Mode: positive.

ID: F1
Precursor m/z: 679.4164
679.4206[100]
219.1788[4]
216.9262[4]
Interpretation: Composition C39H60NaO8+; not identified further. This ion alone may not settle the call. Observed at 499 s.

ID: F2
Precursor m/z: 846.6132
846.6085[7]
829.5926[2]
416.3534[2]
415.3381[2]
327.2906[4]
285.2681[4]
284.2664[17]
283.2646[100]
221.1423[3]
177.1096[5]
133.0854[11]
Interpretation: [M+NH4]+ of C42H84O15; probably CCCCCCCCCCCCCCCC(=O)OCCOCCOCCOCCOCCOCCOCCOCCOCCOCCOCCOCCOCCO or a near isomer. Class: Fatty Acyls. Confidence 0.72. Observed at 501 s.
Peak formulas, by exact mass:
133.0854 C6H13O3+
283.2646 C18H35O2+
846.6085 precursor
Chance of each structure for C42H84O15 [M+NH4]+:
CCCCCCCCCCCCCCCC(=O)OCCOCCOCCOCCOCCOCCOCCOCCOCCOCCOCCOCCOCCO 0.72
not listed 0.28

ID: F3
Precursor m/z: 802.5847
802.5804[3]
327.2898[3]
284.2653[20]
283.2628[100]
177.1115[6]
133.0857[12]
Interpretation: [M+NH4]+ of C40H80O14; probably CCCCCCCCCCCCCCCC(=O)OCCOCCOCCOCCOCCOCCOCCOCCOCCOCCOCCOCCO or a near isomer. Class: Fatty Acyls. Confidence 0.72. Observed at 502 s.
Peak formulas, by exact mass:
133.0857 C6H13O3+
177.1115 C8H17O4+
283.2628 C18H35O2+
802.5804 precursor
Chance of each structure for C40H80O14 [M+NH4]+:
CCCCCCCCCCCCCCCC(=O)OCCOCCOCCOCCOCCOCCOCCOCCOCCOCCOCCOCCO 0.72
not listed 0.28

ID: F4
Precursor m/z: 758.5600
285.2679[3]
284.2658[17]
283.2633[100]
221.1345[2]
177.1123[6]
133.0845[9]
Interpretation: [M+NH4]+ of C38H76O13; probably CCCCCCCCCCCCCCCC(=O)OCCOCCOCCOCCOCCOCCOCCOCCOCCOCCOCCO or a near isomer. Class: Fatty Acyls. Confidence 0.71. Observed at 504 s.
Peak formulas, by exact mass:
133.0845 C6H13O3+
177.1123 C8H17O4+
283.2633 C18H35O2+
Chance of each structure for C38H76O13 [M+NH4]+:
CCCCCCCCCCCCCCCC(=O)OCCOCCOCCOCCOCCOCCOCCOCCOCCOCCOCCO 0.71
not listed 0.29

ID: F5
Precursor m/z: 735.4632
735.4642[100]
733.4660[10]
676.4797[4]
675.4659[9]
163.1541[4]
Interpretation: Best ion formula, uncertain: C36H72KO12+. This ion alone may not settle the call. Observed at 508 s.

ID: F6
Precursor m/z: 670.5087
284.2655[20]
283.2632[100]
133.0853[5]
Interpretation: [M+NH4]+ of C34H68O11; probably CCCCCCCCCCCCCCCC(=O)OCCOCCOCCOCCOCCOCCOCCOCCOCCO or a near isomer. Class: Fatty Acyls. Confidence 0.71. Observed at 509 s.
Peak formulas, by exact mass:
133.0853 C6H13O3+
283.2632 C18H35O2+
Chance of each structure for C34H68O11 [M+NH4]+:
CCCCCCCCCCCCCCCC(=O)OCCOCCOCCOCCOCCOCCOCCOCCOCCO 0.71
not listed 0.29

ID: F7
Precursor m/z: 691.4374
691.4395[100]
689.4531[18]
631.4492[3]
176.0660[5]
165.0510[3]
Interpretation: Composition C34H68KO11+; not identified further. This ion alone may not settle the call. Observed at 510 s.

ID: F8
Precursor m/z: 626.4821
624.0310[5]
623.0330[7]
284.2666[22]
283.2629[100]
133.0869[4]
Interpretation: Tentatively CCCCCCCCCCCCCCCC(=O)OCCOCCOCCOCCOCCOCCOCCOCCO or a related isomer (C32H64O10, [M+NH4]+). Class: Fatty Acyls. Confidence 0.70. Observed at 514 s.
Peak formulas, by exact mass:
133.0869 C6H13O3+
283.2629 C18H35O2+
Chance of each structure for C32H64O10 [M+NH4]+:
CCCCCCCCCCCCCCCC(=O)OCCOCCOCCOCCOCCOCCOCCOCCO 0.70
not listed 0.30

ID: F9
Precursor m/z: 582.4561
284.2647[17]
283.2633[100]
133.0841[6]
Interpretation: [M+NH4]+ of C30H60O9; probably CCCCCCCCCCCCCCCC(=O)OCCOCCOCCOCCOCCOCCOCCO or a near isomer. Confidence 0.74. Observed at 514 s.
Peak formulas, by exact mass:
133.0841 C6H13O3+
283.2633 C18H35O2+
Chance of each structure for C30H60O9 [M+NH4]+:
CCCCCCCCCCCCCCCC(=O)OCCOCCOCCOCCOCCOCCOCCO 0.74
not listed 0.26

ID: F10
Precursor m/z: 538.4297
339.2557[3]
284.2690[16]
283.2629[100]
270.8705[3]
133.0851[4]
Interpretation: [M+NH4]+ of C28H56O8; probably CCCCCCCCCCCCCCCC(=O)OCCOCCOCCOCCOCCOCCO or a near isomer. Class: Fatty Acyls. Confidence 0.72. Observed at 518 s.
Peak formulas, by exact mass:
283.2629 C18H35O2+
Chance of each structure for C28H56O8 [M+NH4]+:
CCCCCCCCCCCCCCCC(=O)OCCOCCOCCOCCOCCOCCO 0.72
not listed 0.28

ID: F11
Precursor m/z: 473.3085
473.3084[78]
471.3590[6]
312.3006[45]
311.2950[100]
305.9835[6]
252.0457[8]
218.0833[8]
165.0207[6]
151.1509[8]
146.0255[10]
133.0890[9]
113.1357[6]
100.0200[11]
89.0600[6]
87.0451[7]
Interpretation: By mass alone: 89.0600 C4H9O2+, 87.0451 C4H7O2+. Observed at 542 s.

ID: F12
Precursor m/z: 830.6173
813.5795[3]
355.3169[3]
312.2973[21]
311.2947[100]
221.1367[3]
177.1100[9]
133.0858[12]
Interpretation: [M+NH4]+ of C42H84O14; probably CCCCCCCCCCCCCCCCCC(=O)OCCOCCOCCOCCOCCOCCOCCOCCOCCOCCOCCOCCO or a near isomer. Class: Fatty Acyls. Confidence 0.71. Observed at 547 s.
Peak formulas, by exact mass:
133.0858 C6H13O3+
177.1100 C8H17O4+
311.2947 C20H39O2+
Chance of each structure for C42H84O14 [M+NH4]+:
CCCCCCCCCCCCCCCCCC(=O)OCCOCCOCCOCCOCCOCCOCCOCCOCCOCCOCCOCCO 0.71
not listed 0.29

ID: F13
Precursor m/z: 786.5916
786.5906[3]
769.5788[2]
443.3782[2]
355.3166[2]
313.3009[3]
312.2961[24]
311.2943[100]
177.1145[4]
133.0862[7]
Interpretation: Tentatively CCCCCCCCCCCCCCCCCC(=O)OCCOCCOCCOCCOCCOCCOCCOCCOCCOCCOCCO or a related isomer (C40H80O13, [M+NH4]+). Class: Fatty Acyls. Confidence 0.67. Observed at 549 s.
Peak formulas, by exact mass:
133.0862 C6H13O3+
311.2943 C20H39O2+
786.5906 precursor
Chance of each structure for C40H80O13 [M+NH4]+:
CCCCCCCCCCCCCCCCCC(=O)OCCOCCOCCOCCOCCOCCOCCOCCOCCOCCOCCO 0.67
not listed 0.33

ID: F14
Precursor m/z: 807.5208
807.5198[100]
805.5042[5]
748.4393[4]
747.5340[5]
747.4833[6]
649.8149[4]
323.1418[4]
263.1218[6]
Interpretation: Composition C40H80KO13+; not identified further. This ion alone may not settle the call. Observed at 550 s.

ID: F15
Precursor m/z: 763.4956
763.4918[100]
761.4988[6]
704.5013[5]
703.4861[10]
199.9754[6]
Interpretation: Composition C38H76KO12+; not identified further. This ion alone may not settle the call. Observed at 552 s.

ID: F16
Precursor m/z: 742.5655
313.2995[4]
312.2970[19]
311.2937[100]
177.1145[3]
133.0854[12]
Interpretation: Tentatively CCCCCCCCCCCCCCCCCC(=O)OCCOCCOCCOCCOCCOCCOCCOCCOCCOCCO or a related isomer (C38H76O12, [M+NH4]+). Class: Fatty Acyls. Confidence 0.69. Observed at 553 s.
Peak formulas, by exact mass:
133.0854 C6H13O3+
311.2937 C20H39O2+
Chance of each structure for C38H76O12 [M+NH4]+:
CCCCCCCCCCCCCCCCCC(=O)OCCOCCOCCOCCOCCOCCOCCOCCOCCOCCO 0.69
not listed 0.31

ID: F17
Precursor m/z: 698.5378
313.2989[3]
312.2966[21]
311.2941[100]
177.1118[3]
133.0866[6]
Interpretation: Tentatively CCCCCCCCCCCCCCCCCC(=O)OCCOCCOCCOCCOCCOCCOCCOCCOCCO or a related isomer (C36H72O11, [M+NH4]+). Class: Fatty Acyls. Confidence 0.70. Observed at 553 s.
Peak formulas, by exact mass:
133.0866 C6H13O3+
311.2941 C20H39O2+
Chance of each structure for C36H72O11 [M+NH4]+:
CCCCCCCCCCCCCCCCCC(=O)OCCOCCOCCOCCOCCOCCOCCOCCOCCO 0.70
not listed 0.30

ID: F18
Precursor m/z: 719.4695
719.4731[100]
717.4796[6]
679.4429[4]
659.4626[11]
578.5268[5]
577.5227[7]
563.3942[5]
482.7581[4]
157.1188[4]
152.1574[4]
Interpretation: Best ion formula, uncertain: C36H72KO11+. This ion alone may not settle the call. Observed at 555 s.

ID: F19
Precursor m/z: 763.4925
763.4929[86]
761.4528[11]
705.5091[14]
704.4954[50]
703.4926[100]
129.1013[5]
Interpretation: Best ion formula, uncertain: C38H76KO12+. This ion alone may not settle the call. Observed at 555 s.

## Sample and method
MS platform: maXis
Time: 0 h
Setting: bioreactor
Treatment: Tyrosocholic acid
Study: Bile Acid Bioreactor Samples
